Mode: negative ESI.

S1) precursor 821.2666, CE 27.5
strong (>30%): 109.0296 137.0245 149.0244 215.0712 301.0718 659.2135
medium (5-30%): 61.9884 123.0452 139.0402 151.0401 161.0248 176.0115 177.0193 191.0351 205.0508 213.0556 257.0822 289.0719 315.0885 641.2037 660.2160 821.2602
Mass differences fit C6H10O5 to 659.2135, C6H12O6 to 641.2037. Fragments with one fitting formula: 151.0401 C8H7O3-, 149.0244 C8H5O3-, 139.0402 C7H7O3-, 137.0245 C7H5O3-, 123.0452 C7H7O2-, 109.0296 C6H5O2-. Often a marker: 137.0245 (hydroxybenzoate); isomers are possible.

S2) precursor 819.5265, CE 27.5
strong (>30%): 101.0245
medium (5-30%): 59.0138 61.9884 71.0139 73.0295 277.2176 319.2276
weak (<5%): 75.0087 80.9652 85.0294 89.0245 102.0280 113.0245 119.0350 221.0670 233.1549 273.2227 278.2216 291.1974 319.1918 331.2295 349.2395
Ion formula probably C46H75O12-.
Peak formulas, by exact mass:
277.2176: C18H29O2-
101.0245: C4H5O3-
73.0295: C3H5O2-
71.0139: C3H3O2-
59.0138: C2H3O2-

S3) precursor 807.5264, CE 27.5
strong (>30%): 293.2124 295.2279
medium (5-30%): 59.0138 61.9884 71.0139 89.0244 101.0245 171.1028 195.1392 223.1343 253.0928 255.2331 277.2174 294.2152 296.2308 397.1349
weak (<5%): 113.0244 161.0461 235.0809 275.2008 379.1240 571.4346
Fragments with one fitting formula: 171.1028 C9H15O3-, 101.0245 C4H5O3-, 89.0244 C3H5O3-, 71.0139 C3H3O2-, 59.0138 C2H3O2-.

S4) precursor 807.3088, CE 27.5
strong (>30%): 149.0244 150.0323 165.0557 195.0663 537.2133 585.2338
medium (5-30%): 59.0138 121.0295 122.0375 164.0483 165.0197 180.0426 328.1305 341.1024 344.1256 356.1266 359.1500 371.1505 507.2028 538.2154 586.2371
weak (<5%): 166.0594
Ion formula probably C39H51O18-.
Peak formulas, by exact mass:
537.2133: C30H33O9-
507.2028: C29H31O8-
371.1505: C21H23O6-
359.1500: C20H23O6-
195.0663: C10H11O4-
165.0557: C9H9O3-
165.0197: C8H5O4-
150.0323: C8H6O3-•
149.0244: C8H5O3-
122.0375: C7H6O2-•
121.0295: C7H5O2-
59.0138: C2H3O2-

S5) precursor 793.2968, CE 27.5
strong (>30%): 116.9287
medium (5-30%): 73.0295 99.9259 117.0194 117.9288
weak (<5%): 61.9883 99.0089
Fragments with one fitting formula: 117.0194 C4H5O4-, 73.0295 C3H5O2-.

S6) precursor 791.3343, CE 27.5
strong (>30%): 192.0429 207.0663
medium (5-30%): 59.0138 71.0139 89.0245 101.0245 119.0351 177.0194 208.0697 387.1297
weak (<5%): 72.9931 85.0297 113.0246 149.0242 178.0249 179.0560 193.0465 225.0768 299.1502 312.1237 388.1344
Fragments with one fitting formula: 119.0351 C4H7O4-, 101.0245 C4H5O3-, 89.0245 C3H5O3-, 71.0139 C3H3O2-, 59.0138 C2H3O2-.

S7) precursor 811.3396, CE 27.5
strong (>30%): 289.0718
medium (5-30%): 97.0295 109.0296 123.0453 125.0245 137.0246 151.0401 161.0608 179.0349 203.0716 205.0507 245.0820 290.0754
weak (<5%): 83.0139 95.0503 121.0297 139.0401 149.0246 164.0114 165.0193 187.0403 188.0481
Fragments with one fitting formula: 151.0401 C8H7O3-, 125.0245 C6H5O3-, 123.0453 C7H7O2-, 109.0296 C6H5O2-, 97.0295 C5H5O2-.

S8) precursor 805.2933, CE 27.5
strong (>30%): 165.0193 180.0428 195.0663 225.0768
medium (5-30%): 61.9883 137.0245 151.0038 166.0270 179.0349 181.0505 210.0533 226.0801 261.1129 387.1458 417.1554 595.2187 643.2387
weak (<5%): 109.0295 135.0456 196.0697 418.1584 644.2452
Tentatively COc1cc(C(O)C(CO)Oc2c(OC)cc(C3OCC4C(c5cc(OC)c(OC6OC(CO)C(O)C(O)C6O)c(OC)c5)OCC34)cc2OC)cc(OC)c1O or a related isomer (C39H50O18, [M-H]-).
Peak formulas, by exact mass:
595.2187: C32H35O11-
417.1554: C22H25O8-
387.1458: C21H23O7-
261.1129: C15H17O4-
225.0768: C11H13O5-
210.0533: C10H10O5-•
195.0663: C10H11O4-
181.0505: C9H9O4-
180.0428: C9H8O4-•
179.0349: C9H7O4-
166.0270: C8H6O4-•
165.0193: C8H5O4-
137.0245: C7H5O3-

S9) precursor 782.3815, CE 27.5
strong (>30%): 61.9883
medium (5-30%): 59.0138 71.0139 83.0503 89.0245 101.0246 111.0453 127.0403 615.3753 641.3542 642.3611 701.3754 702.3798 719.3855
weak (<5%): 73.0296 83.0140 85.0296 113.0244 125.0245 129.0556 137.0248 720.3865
Fragments with one fitting formula: 127.0403 C6H7O3-, 111.0453 C6H7O2-, 101.0246 C4H5O3-, 89.0245 C3H5O3-, 83.0503 C5H7O-, 71.0139 C3H3O2-, 59.0138 C2H3O2-.

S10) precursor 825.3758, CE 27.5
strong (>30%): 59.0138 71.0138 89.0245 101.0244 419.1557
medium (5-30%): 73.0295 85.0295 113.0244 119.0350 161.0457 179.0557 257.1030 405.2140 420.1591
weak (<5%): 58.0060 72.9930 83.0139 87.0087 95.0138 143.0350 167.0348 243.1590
Fragments with one fitting formula: 161.0457 C6H9O5-, 119.0350 C4H7O4-, 113.0244 C5H5O3-, 101.0244 C4H5O3-, 89.0245 C3H5O3-, 85.0295 C4H5O2-, 73.0295 C3H5O2-, 71.0138 C3H3O2-, 59.0138 C2H3O2-. Often a marker: 113.0244 (hexuronic acid or hexose fragment), 89.0245 (lactate); isomers are possible.

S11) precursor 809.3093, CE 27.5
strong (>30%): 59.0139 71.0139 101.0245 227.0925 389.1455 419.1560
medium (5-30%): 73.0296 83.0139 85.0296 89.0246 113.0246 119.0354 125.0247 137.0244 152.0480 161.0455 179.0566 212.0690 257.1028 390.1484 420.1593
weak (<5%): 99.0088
Fragments with one fitting formula: 137.0244 C7H5O3-, 125.0247 C6H5O3-, 119.0354 C4H7O4-, 113.0246 C5H5O3-, 101.0245 C4H5O3-, 89.0246 C3H5O3-, 85.0296 C4H5O2-, 83.0139 C4H3O2-, 73.0296 C3H5O2-, 71.0139 C3H3O2-, 59.0139 C2H3O2-. Often a marker: 137.0244 (hydroxybenzoate), 113.0246 (hexuronic acid or hexose fragment), 89.0246 (lactate); isomers are possible.

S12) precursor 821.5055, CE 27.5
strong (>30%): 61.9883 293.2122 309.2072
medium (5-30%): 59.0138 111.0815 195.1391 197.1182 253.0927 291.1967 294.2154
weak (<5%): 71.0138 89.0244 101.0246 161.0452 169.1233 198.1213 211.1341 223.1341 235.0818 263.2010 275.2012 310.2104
Fragments with one fitting formula: 111.0815 C7H11O-, 59.0138 C2H3O2-.

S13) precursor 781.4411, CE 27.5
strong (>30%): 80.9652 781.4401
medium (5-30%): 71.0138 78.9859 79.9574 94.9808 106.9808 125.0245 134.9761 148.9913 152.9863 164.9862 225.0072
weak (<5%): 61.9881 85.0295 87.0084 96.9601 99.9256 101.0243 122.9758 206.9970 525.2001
Tentatively the lipid SQDG 29:1;O2 (C38H70O14S, [M-H]-).
Peak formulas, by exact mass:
781.4401: C38H69O14S- precursor
225.0072: C6H9O7S-
164.9862: C4H5O5S-
152.9863: C3H5O5S-
148.9913: C4H5O4S-
134.9761: C3H3O4S-
125.0245: C6H5O3-
106.9808: C2H3O3S-
101.0243: C4H5O3-
94.9808: CH3O3S-
80.9652: HO3S-
78.9859: CH3O2S-
71.0138: C3H3O2-

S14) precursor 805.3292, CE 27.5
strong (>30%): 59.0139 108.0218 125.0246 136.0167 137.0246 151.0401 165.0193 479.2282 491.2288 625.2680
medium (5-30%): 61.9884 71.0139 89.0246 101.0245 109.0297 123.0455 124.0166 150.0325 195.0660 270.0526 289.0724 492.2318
Mass differences fit C6H12O6 to 625.2680. Fragments with one fitting formula: 165.0193 C8H5O4-, 151.0401 C8H7O3-, 125.0246 C6H5O3-, 123.0455 C7H7O2-, 109.0297 C6H5O2-, 101.0245 C4H5O3-, 89.0246 C3H5O3-, 71.0139 C3H3O2-, 59.0139 C2H3O2-. Often a marker: 89.0246 (lactate); isomers are possible.

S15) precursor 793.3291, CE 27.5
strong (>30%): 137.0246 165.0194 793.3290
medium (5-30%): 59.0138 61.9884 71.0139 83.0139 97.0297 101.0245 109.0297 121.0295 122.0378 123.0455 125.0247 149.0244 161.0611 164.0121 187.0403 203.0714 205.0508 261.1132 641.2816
Fragments with one fitting formula: 165.0194 C8H5O4-, 149.0244 C8H5O3-, 125.0247 C6H5O3-, 123.0455 C7H7O2-, 121.0295 C7H5O2-, 109.0297 C6H5O2-, 101.0245 C4H5O3-, 97.0297 C5H5O2-, 83.0139 C4H3O2-, 71.0139 C3H3O2-, 59.0138 C2H3O2-.

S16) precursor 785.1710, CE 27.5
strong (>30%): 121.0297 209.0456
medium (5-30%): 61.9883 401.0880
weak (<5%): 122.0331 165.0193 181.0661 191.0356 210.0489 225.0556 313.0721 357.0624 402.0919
[M-H]- of C40H34O17; best candidate, uncertain: O=C(O)c1ccc(C(=O)OCCOC(=O)c2ccc(C(=O)OCCOC(=O)c3ccc(C(=O)OCCOC(=O)c4ccc(C(=O)OCCO)cc4)cc3)cc2)cc1.
Peak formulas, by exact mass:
401.0880: C20H17O9-
313.0721: C17H13O6-
209.0456: C10H9O5-
121.0297: C7H5O2-
Ranked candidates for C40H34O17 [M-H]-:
O=C(O)c1ccc(C(=O)OCCOC(=O)c2ccc(C(=O)OCCOC(=O)c3ccc(C(=O)OCCOC(=O)c4ccc(C(=O)OCCO)cc4)cc3)cc2)cc1 (0.67)
other (0.33)

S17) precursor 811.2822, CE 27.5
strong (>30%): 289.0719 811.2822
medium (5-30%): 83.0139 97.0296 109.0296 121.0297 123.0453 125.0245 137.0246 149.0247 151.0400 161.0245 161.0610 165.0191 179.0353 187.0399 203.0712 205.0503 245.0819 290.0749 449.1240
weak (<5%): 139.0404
Fragments with one fitting formula: 151.0400 C8H7O3-, 125.0245 C6H5O3-, 123.0453 C7H7O2-, 109.0296 C6H5O2-, 97.0296 C5H5O2-, 83.0139 C4H3O2-.

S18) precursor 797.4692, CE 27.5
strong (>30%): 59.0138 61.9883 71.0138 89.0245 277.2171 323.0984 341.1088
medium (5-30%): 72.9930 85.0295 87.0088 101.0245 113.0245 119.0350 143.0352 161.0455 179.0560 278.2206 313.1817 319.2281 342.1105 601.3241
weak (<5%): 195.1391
Ion formula probably C42H69O14-.
Peak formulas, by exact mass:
601.3241: C30H49O12-
341.1088: C12H21O11-
323.0984: C12H19O10-
319.2281: C20H31O3-
313.1817: C20H25O3-
277.2171: C18H29O2-
195.1391: C12H19O2-
179.0560: C6H11O6-
161.0455: C6H9O5-
143.0352: C6H7O4-
119.0350: C4H7O4-
113.0245: C5H5O3-
101.0245: C4H5O3-
89.0245: C3H5O3-
87.0088: C3H3O3-
85.0295: C4H5O2-
72.9930: C2HO3-
71.0138: C3H3O2-
59.0138: C2H3O2-

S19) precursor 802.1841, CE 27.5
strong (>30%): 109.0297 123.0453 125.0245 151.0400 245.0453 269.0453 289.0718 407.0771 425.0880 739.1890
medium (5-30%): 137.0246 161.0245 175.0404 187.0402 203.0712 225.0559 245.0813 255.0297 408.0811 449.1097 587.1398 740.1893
Fragments with one fitting formula: 151.0400 C8H7O3-, 125.0245 C6H5O3-, 123.0453 C7H7O2-, 109.0297 C6H5O2-.

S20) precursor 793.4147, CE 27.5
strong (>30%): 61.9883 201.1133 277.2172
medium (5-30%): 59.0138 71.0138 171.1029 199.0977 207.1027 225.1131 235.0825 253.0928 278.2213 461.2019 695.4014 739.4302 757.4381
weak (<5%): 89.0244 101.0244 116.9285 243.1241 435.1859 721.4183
Fragments with one fitting formula: 171.1029 C9H15O3-, 71.0138 C3H3O2-, 59.0138 C2H3O2-.

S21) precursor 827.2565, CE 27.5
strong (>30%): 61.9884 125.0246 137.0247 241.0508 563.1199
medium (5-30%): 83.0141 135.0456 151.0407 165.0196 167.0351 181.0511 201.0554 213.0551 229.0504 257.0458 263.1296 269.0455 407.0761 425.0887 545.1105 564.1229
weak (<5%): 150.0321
Ion formula probably C44H43O16-.
Peak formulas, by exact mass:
563.1199: C29H23O12-
545.1105: C29H21O11-
425.0887: C22H17O9-
269.0455: C15H9O5-
263.1296: C15H19O4-
257.0458: C14H9O5-
241.0508: C14H9O4-
229.0504: C13H9O4-
201.0554: C12H9O3-
181.0511: C9H9O4-
167.0351: C8H7O4-
165.0196: C8H5O4-
151.0407: C8H7O3-
137.0247: C7H5O3-
135.0456: C8H7O2-
125.0246: C6H5O3-
83.0141: C4H3O2-

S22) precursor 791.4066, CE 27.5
strong (>30%): 223.1339 403.1972
medium (5-30%): 59.0138 71.0138 85.0295 89.0245 101.0245 113.0245 119.0351 404.2004
weak (<5%): 57.0344 58.0058 73.0295 83.0138 87.0089 125.0245 137.0247 161.0458 161.0972 179.0562 224.1376 241.1443
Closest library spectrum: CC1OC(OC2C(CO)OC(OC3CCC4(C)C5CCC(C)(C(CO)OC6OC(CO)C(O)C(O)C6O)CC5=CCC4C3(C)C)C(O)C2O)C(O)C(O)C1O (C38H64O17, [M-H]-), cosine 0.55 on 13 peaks; too weak to name it. Fragments with one fitting formula: 119.0351 C4H7O4-, 113.0245 C5H5O3-, 101.0245 C4H5O3-, 89.0245 C3H5O3-, 85.0295 C4H5O2-, 71.0138 C3H3O2-, 59.0138 C2H3O2-. Often a marker: 89.0245 (lactate); isomers are possible.

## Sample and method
Source given for the study: Laurus nobilis
Acquired on: Q Exactive
Project: Reference metabolome of Laurus nobilis, several tissues, redundant spectra removed
